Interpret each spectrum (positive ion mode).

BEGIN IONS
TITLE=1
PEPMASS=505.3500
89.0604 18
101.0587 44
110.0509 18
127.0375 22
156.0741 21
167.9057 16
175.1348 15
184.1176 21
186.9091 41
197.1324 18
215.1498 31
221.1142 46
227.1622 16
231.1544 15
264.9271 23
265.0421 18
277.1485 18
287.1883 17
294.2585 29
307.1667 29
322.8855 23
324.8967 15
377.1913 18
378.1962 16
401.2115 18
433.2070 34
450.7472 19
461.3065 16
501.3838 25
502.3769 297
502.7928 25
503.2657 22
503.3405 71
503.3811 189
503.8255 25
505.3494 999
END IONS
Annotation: Ion formula probably C30H49O6+. This scan alone may not settle the call. tR 7.2 min.

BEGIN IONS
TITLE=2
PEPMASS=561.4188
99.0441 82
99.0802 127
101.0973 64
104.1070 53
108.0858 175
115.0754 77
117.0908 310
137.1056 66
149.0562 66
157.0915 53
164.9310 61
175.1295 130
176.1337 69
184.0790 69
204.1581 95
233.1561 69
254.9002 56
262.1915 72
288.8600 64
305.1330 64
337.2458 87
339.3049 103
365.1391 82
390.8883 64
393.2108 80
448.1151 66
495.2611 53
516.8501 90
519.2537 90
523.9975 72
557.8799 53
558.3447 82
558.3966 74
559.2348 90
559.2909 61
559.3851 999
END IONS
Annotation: Low-mass fragments fit 115.0754 C6H11O2+, 104.1070 C5H14NO+, 99.0441 C5H7O2+. tR 7.3 min.

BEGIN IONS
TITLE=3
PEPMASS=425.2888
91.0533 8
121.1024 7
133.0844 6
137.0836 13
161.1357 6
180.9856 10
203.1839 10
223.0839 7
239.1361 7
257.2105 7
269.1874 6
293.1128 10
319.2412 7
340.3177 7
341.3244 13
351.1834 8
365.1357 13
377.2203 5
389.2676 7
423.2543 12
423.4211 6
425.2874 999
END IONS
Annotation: Ion formula probably C22H42NaO6+. This scan alone may not settle the call. tR 7.3 min.

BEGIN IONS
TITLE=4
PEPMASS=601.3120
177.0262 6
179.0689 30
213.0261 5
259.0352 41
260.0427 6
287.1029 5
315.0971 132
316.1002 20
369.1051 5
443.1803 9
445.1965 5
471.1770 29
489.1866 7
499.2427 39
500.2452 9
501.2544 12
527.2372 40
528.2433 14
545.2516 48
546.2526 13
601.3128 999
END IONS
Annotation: Ion C28H51NaO10P+, likely [M+Na]+ of C28H51O10P; structure open. Estimated probability 0.84. tR 7.3 min.
Peak assignments: 601.3128 C28H51NaO10P+ precursor; 527.2372 C24H41NaO9P+ loss of C4H10O; 489.1866 C20H35NaO10P+; 471.1770 C20H33NaO9P+; 443.1803 C19H33NaO8P+; 369.1051 C15H23NaO7P+

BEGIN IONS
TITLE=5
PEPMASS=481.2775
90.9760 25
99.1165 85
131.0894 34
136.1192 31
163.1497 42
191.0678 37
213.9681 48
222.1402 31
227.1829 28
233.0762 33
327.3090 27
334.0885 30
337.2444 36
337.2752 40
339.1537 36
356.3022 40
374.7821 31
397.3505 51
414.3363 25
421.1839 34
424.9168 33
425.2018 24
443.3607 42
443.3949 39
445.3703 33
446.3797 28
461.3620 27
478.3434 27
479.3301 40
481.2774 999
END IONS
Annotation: Ion formula probably C24H42NaO8+. Another ion of the same compound would help confirm this. tR 7.3 min.

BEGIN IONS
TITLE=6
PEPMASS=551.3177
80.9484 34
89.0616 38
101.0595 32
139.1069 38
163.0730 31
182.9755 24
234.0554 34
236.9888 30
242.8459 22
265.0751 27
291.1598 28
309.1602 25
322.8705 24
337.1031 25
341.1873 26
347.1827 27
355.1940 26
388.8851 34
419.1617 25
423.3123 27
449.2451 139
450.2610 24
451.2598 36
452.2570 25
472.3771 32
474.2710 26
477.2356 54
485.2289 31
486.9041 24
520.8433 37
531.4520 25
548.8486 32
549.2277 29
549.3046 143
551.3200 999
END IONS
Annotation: Ion formula probably C28H48NaO9+. Another ion of the same compound would help confirm this. tR 7.5 min.

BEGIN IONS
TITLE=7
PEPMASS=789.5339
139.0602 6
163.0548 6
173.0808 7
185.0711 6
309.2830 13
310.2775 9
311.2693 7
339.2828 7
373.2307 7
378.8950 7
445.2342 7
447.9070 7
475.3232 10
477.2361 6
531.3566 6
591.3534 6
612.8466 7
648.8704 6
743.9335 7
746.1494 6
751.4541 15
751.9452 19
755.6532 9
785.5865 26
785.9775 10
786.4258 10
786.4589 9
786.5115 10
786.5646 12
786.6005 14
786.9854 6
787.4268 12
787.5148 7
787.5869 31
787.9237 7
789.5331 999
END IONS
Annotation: The ion is C40H78NaO13+. Another ion of the same compound would help confirm this. tR 7.5 min.

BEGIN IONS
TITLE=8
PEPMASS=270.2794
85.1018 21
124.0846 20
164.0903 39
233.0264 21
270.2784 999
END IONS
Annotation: Ion formula probably C17H36NO+. tR 7.5 min.

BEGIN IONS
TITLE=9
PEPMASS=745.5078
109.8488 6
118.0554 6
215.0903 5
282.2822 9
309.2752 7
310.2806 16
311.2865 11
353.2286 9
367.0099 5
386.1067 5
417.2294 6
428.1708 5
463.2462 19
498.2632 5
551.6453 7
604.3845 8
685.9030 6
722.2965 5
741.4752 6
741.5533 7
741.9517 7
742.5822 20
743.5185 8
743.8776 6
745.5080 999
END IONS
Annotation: Ion formula probably C38H74NaO12+. This scan alone may not settle the call. tR 7.6 min.

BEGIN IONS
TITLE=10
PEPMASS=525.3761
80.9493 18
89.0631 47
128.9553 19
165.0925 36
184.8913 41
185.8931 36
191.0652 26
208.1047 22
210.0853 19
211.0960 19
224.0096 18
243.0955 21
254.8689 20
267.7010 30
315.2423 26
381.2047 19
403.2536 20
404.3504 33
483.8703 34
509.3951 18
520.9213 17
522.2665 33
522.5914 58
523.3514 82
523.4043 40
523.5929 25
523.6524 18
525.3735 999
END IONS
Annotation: Ion formula probably C28H54NaO7+. This scan alone may not settle the call. tR 7.7 min.

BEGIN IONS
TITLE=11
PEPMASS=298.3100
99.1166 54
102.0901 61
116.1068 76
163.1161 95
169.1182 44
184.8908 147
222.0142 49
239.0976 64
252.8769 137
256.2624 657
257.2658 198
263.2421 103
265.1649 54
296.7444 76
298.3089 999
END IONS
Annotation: Ion C19H40NO+, likely [M+H]+ of C19H39NO; structure open. tR 7.9 min.

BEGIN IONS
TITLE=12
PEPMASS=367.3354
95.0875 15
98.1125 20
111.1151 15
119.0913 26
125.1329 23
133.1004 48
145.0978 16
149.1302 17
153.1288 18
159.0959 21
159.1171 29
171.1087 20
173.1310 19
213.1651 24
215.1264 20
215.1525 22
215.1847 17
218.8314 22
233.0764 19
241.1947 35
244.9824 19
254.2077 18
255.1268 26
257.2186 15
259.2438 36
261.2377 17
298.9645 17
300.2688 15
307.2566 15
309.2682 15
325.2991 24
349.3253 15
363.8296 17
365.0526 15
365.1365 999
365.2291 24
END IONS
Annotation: The ion is C27H43+. This scan alone may not settle the call. Much of the strong signal is not assigned to this ion. tR 7.9 min.

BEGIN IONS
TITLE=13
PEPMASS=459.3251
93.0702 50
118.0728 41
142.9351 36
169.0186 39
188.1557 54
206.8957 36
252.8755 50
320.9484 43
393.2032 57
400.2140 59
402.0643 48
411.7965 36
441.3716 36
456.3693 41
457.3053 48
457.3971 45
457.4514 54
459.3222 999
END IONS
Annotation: Ion formula probably C30H44NaO2+. Another ion of the same compound would help confirm this. tR 8.0 min.

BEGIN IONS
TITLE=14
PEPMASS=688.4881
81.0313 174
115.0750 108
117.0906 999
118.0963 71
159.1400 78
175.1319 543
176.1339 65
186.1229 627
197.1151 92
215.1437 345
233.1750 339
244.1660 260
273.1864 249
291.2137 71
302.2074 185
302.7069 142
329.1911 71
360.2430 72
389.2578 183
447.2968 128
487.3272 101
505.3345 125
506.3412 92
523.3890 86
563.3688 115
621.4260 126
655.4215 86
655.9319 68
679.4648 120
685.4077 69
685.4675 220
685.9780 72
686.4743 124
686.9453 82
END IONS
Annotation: Ranked ion formulas (unconfirmed): C39H66N3O7+ 0.12. tR 8.0 min.

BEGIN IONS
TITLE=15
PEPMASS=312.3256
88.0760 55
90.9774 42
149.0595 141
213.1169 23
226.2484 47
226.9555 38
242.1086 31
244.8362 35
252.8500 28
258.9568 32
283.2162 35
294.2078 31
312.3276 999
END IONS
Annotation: The ion is C20H42NO+. This scan alone may not settle the call. tR 8.0 min.

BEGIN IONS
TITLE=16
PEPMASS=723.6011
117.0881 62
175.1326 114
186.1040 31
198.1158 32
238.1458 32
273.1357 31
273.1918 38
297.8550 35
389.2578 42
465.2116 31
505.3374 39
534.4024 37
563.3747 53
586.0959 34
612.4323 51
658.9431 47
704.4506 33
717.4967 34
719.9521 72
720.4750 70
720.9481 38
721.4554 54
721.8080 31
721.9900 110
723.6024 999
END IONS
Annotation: Ion formula probably C44H80N2NaO4+. Another ion of the same compound would help confirm this. tR 8.1 min.

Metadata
Organism or sample type: Homo sapiens
Acquired on: maXis
This injection: material: feces
Dataset: Danone fermentation study
Accession: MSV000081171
